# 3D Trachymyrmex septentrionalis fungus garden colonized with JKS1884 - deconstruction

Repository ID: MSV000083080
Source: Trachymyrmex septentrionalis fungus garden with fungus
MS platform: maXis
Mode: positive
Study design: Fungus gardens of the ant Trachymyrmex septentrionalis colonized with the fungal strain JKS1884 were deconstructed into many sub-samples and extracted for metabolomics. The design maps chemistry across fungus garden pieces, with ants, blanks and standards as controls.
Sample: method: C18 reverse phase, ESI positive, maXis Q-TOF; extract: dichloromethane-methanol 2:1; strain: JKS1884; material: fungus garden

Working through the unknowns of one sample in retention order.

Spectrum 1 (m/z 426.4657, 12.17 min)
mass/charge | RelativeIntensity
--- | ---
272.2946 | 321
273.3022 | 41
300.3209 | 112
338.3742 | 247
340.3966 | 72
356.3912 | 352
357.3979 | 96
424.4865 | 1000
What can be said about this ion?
Ion formula probably C28H60NO+. This scan alone may not settle the call. Much of the strong signal is not assigned to this ion.

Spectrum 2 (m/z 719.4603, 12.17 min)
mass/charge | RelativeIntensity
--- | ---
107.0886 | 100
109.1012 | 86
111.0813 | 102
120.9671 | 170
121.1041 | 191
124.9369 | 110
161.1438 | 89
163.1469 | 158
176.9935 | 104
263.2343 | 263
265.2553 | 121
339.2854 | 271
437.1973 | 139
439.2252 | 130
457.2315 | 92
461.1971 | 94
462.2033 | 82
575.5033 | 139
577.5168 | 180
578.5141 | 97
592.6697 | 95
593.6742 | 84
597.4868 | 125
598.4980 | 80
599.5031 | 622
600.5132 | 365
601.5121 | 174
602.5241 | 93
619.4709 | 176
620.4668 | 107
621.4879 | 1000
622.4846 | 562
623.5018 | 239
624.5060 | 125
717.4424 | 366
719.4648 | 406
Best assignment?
Probably PA 36:4, C39H69O8P, as [M+Na]+.

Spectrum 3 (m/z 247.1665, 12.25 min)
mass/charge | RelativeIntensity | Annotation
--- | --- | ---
107.0620 | 103 | 
124.0877 | 1000 | C6H10N3+
125.0907 | 104 | 
148.0883 | 296 | 
165.1135 | 79 | C8H13N4+
189.1145 | 53 | C10H13N4+
Annotation?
Ion formula probably C12H19N6+.
